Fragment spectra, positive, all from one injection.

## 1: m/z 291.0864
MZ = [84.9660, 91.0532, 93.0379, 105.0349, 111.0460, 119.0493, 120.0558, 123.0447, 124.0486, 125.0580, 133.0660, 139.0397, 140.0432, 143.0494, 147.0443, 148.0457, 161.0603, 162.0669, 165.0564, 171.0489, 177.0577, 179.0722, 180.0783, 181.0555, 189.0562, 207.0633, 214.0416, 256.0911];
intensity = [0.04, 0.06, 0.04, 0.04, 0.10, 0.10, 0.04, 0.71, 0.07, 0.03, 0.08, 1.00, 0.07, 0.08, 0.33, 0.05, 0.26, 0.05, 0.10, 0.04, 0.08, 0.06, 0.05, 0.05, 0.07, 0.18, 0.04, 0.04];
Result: [M+H]+ of C15H14O6, probably epicatechin, Oc1cc(O)c2c(c1)OC(c1ccc(O)c(O)c1)C(O)C2. Class: Flavonoids. It comes off at 2.0 min.
Structure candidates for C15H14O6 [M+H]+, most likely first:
- 0.79 epicatechin, Oc1cc(O)c2c(c1)OC(c1ccc(O)c(O)c1)C(O)C2
- 0.21 none of these
Fragment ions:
- 119.0493: C8H7O+
- 123.0447: C7H7O2+
- 139.0397: C7H7O3+
- 143.0494: C10H7O+
- 147.0443: C9H7O2+
- 161.0603: C10H9O2+

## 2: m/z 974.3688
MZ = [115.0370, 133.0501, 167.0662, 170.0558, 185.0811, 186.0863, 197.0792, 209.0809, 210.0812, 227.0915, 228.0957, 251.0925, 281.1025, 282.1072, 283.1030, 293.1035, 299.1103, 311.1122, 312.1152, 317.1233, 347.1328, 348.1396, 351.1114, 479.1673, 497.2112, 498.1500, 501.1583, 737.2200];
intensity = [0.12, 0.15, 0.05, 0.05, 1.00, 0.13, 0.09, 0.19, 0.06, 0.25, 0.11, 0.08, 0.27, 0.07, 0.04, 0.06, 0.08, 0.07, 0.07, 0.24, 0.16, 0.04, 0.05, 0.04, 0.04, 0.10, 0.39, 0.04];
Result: Ion formula probably C40H64NO26+. It comes off at 2.2 min.
Fragment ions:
- 133.0501: C5H9O4+
- 185.0811: C9H13O4+
- 209.0809: C11H13O4+
- 227.0915: C11H15O5+
- 251.0925: C13H15O5+
- 281.1025: C14H17O6+
- 283.1030: C10H19O9+
- 293.1035: C15H17O6+
- 311.1122: C15H19O7+
- 317.1233: C14H21O8+
- 347.1328: C15H23O9+
- 348.1396: C25H18NO+
- 351.1114: C10H23O13+
- 497.2112: C35H29O3+
- 498.1500: C36H20NO2+
- 501.1583: C22H29O13+
- 737.2200: C23H45O26+

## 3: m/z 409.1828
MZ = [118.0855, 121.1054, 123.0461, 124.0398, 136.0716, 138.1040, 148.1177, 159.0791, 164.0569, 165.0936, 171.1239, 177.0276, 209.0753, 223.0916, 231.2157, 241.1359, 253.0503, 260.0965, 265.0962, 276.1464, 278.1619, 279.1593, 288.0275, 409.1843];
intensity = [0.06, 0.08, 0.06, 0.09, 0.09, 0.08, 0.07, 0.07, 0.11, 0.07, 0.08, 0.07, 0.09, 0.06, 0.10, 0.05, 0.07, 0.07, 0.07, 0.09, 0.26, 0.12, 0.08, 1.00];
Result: Fragments with one fitting formula: 124.0398 C6H6NO2+, 118.0855 C5H12NO2+. It comes off at 2.3 min.

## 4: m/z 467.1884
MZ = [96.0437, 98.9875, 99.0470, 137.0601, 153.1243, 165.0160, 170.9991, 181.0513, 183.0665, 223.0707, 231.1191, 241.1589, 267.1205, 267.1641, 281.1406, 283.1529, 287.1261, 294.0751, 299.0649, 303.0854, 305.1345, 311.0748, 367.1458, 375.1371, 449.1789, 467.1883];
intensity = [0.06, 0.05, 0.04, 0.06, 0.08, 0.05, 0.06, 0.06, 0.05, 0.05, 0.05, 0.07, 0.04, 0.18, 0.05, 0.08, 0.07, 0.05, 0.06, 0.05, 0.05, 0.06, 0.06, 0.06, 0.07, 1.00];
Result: Ion formula probably C21H32NaO10+. A better scan would help confirm this. It comes off at 2.5 min.

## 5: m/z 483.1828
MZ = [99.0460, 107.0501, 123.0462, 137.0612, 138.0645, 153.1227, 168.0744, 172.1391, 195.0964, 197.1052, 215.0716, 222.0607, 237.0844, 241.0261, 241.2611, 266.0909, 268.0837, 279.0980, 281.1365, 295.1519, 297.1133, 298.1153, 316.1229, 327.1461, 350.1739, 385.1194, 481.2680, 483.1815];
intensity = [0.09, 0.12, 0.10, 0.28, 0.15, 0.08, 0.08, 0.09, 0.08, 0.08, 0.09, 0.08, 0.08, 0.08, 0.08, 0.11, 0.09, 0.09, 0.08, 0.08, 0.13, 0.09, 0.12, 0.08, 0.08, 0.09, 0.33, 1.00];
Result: Ion formula probably C21H32NaO11+. This ion alone may not settle the call. It comes off at 2.6 min.

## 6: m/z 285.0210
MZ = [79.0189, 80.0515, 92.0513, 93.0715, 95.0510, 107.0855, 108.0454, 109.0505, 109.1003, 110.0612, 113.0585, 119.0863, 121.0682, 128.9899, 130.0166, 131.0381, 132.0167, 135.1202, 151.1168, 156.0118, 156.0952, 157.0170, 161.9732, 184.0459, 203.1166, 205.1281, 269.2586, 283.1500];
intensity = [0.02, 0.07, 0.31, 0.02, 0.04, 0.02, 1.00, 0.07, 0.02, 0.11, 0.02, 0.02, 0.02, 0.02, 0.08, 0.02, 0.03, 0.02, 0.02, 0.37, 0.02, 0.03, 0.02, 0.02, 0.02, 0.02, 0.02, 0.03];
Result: Likely Sulfachloropyridazine, Nc1ccc(S(=O)(=O)Nc2ccc(Cl)nn2)cc1 or a close isomer (C10H9ClN4O2S, [M+H]+). A better scan would help confirm this. It comes off at 2.7 min.
Structure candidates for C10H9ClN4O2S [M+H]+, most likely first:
- 0.30 Sulfaclozine, Nc1ccc(S(=O)(=O)Nc2cncc(Cl)n2)cc1
- 0.29 Sulfachloropyridazine, Nc1ccc(S(=O)(=O)Nc2ccc(Cl)nn2)cc1
- 0.41 none of these
Fragment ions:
- 108.0454: C6H6NO+
- 130.0166: C4H5ClN3+
- 156.0118: C6H6NO2S+

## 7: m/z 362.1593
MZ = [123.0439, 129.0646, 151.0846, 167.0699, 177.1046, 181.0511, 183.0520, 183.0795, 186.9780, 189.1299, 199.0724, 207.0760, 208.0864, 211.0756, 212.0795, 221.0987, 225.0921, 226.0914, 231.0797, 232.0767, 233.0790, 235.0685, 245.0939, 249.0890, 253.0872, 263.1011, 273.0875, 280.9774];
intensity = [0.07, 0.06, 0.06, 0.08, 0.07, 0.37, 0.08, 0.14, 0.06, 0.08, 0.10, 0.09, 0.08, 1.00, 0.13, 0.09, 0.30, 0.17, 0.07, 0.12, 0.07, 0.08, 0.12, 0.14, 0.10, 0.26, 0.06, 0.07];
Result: Ion formula probably C19H24NO6+. It comes off at 2.7 min.
Fragment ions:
- 123.0439: C7H7O2+
- 167.0699: C9H11O3+
- 183.0795: C13H11O+
- 211.0756: C14H11O2+
- 225.0921: C15H13O2+
- 231.0797: C17H11O+
- 232.0767: C16H10NO+
- 253.0872: C16H13O3+

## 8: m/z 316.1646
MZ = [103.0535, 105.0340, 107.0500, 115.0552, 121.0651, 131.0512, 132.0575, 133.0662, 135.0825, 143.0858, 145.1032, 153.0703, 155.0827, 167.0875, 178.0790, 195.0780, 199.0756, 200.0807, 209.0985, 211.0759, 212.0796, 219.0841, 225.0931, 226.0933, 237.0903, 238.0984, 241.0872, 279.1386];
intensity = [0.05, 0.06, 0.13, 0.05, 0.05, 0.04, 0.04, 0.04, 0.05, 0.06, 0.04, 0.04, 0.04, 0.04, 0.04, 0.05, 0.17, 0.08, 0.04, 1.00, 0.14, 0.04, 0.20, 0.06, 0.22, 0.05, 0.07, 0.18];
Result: Reads as metal adduct ion. It comes off at 2.7 min.

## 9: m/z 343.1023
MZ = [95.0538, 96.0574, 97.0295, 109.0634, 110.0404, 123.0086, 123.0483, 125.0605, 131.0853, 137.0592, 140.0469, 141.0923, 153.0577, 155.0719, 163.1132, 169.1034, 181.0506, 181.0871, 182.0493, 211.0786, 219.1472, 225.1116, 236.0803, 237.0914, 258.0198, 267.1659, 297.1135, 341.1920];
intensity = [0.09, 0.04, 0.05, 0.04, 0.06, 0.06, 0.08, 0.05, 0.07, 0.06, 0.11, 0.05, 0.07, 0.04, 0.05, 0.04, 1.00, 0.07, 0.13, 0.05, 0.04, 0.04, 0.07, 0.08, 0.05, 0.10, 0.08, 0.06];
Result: Ion formula probably C15H19O9+. It comes off at 2.8 min.
Fragment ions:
- 97.0295: C5H5O2+
- 125.0605: C7H9O2+
- 131.0853: C10H11+
- 137.0592: C8H9O2+
- 140.0469: C7H8O3+•
- 181.0506: C9H9O4+
- 181.0871: C10H13O3+
- 225.1116: C12H17O4+

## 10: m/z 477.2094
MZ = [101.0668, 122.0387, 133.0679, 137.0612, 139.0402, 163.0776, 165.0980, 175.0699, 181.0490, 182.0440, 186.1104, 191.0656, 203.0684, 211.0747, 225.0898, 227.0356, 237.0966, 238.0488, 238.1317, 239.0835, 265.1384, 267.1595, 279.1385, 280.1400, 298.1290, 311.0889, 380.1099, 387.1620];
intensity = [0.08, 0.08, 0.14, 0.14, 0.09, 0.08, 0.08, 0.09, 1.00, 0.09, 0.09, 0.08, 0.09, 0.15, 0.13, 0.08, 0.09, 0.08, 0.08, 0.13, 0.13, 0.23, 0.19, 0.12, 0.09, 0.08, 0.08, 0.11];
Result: Ion formula probably C25H33O9+. A better scan would help confirm this. It comes off at 2.9 min.
Fragment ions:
- 181.0490: C9H9O4+
- 211.0747: C14H11O2+
- 225.0898: C15H13O2+
- 237.0966: C9H17O7+
- 267.1595: C15H23O4+
- 279.1385: C19H19O2+

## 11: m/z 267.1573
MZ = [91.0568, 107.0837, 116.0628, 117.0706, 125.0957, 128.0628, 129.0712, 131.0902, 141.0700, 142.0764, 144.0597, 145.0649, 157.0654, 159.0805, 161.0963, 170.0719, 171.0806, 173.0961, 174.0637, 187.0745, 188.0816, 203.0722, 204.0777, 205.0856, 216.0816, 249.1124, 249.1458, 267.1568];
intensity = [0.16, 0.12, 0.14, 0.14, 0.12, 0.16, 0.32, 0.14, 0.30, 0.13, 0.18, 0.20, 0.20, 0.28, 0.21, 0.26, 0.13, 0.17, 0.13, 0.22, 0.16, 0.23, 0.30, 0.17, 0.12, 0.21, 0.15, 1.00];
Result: Losses from the precursor: H2O to 249.1458. It comes off at 2.9 min.

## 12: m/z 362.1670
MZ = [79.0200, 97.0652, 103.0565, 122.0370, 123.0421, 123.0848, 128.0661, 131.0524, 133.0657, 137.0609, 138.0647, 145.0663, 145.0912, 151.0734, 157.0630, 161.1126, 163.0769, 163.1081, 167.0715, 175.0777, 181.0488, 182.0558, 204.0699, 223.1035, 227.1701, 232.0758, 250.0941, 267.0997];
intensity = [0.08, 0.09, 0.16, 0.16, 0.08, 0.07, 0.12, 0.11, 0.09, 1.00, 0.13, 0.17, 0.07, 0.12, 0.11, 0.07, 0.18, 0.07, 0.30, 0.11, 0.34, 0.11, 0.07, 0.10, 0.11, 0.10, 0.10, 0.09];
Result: Fragments with one fitting formula: 97.0652 C6H9O+. It comes off at 2.9 min.

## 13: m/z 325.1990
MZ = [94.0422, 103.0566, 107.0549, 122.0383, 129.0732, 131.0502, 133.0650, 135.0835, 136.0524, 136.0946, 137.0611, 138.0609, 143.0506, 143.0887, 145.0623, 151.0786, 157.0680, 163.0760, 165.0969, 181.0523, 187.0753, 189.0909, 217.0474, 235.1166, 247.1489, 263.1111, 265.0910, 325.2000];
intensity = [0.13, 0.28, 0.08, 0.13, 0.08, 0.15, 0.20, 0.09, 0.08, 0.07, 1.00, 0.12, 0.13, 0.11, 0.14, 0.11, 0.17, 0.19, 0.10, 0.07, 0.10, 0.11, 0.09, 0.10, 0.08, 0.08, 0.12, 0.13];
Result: Ion formula probably C18H29O5+. A better scan would help confirm this. It comes off at 3.0 min.

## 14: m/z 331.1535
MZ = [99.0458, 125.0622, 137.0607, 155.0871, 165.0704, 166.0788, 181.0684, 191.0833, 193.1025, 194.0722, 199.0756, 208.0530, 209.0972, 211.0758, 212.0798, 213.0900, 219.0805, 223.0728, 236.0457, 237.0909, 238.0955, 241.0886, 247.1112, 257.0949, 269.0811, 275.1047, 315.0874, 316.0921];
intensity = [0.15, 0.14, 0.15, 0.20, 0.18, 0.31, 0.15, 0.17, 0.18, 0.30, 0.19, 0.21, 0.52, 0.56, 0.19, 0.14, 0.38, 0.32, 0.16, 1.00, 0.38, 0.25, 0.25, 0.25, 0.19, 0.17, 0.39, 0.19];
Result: Likely formula C19H22O5 ([M+H]+, ion C19H23O5+). It comes off at 3.1 min.

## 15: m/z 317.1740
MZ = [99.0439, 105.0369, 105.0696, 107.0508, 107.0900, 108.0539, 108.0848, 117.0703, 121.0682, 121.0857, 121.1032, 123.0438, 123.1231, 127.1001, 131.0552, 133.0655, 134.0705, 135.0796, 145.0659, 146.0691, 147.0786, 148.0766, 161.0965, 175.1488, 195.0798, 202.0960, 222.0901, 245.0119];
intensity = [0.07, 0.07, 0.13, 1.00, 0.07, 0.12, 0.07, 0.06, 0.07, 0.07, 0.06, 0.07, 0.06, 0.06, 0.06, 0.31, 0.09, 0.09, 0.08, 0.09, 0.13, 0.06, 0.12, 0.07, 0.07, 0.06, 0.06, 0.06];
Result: Likely formula C19H24O4 ([M+H]+, ion C19H25O4+). Some main peaks are unassigned, so the spectrum may be mixed. It comes off at 3.2 min.

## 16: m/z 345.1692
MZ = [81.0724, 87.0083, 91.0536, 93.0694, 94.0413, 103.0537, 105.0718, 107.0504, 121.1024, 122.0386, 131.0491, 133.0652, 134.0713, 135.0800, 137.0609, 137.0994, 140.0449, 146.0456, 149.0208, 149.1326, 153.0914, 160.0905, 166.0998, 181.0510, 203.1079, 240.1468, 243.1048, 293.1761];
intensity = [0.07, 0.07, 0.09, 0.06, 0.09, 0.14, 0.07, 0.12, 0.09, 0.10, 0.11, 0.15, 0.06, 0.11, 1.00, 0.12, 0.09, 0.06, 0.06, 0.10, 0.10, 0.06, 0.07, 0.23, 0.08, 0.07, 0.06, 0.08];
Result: The ion is C20H25O5+. A better scan would help confirm this. It comes off at 3.2 min.

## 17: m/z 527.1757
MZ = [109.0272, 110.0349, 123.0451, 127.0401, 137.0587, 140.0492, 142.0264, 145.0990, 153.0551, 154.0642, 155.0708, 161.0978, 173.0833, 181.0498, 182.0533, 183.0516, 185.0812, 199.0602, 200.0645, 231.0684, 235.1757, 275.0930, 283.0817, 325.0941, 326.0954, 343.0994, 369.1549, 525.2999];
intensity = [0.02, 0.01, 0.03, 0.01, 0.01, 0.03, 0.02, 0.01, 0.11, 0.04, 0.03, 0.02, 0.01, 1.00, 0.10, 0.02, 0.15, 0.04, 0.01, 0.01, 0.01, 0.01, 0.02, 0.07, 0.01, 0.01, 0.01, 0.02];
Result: Tentatively COc1cc(C(=O)OCC2OC(Oc3cc(OC)c(OC)c(OC)c3)C(O)C(O)C2O)cc(OC)c1O or a related isomer (C24H30O13, [M+H]+). Class: Tannins. It comes off at 3.3 min.
Structure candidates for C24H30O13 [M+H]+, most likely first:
- 0.12 COc1cc(C(=O)OCC2OC(Oc3cc(OC)c(OC)c(OC)c3)C(O)C(O)C2O)cc(OC)c1O
- 0.04 COc1cc(OC)c(OC2OC(COC(=O)c3cc(OC)c(O)c(OC)c3)C(O)C(O)C2O)c(OC)c1 (in silico)
- 0.84 none of these
Fragment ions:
- 153.0551: C8H9O3+
- 181.0498: C9H9O4+
- 185.0812: C9H13O4+
- 199.0602: C9H11O5+
- 325.0941: C15H17O8+

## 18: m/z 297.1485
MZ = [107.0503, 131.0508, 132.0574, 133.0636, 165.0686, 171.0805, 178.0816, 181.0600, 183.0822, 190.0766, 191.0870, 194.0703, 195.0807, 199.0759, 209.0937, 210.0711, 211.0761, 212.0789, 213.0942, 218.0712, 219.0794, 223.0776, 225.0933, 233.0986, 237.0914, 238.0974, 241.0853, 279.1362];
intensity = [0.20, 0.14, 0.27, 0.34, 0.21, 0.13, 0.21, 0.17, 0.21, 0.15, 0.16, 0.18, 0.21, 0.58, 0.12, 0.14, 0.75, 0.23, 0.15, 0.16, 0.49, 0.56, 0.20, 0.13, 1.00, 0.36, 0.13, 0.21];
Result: Ion formula probably C19H21O3+. A better scan would help confirm this. It comes off at 3.3 min.
Fragment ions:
- 132.0574: C9H8O+•
- 171.0805: C12H11O+
- 190.0766: C15H10+•
- 195.0807: C14H11O+
- 199.0759: C13H11O2+
- 211.0761: C14H11O2+
- 219.0794: C16H11O+
- 237.0914: C16H13O2+
- 241.0853: C15H13O3+

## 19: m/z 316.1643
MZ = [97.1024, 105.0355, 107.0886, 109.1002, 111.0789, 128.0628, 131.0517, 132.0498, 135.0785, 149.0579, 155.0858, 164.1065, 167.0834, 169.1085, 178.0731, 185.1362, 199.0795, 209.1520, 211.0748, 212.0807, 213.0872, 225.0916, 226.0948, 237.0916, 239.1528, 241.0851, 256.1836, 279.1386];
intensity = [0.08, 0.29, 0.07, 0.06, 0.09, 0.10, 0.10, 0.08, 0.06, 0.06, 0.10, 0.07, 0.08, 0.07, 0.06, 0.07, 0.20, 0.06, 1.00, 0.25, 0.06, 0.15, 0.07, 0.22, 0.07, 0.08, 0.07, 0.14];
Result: Ranked ion formulas (unconfirmed): C17H22N3O3+, score 0.10. Fragments with one fitting formula: 155.0858 C12H11+. It comes off at 3.5 min.

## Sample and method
Source: Homo sapiens
MS platform: maXis
Preparation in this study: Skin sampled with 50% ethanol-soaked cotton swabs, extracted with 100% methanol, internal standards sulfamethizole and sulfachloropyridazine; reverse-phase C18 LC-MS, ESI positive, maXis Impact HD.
Material: face skin swab
Time: clinic visit
Clinical group: transplant recipients, chronic illness
Method: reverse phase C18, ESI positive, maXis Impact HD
Extract: methanol 100%
Side: Left
Treatment: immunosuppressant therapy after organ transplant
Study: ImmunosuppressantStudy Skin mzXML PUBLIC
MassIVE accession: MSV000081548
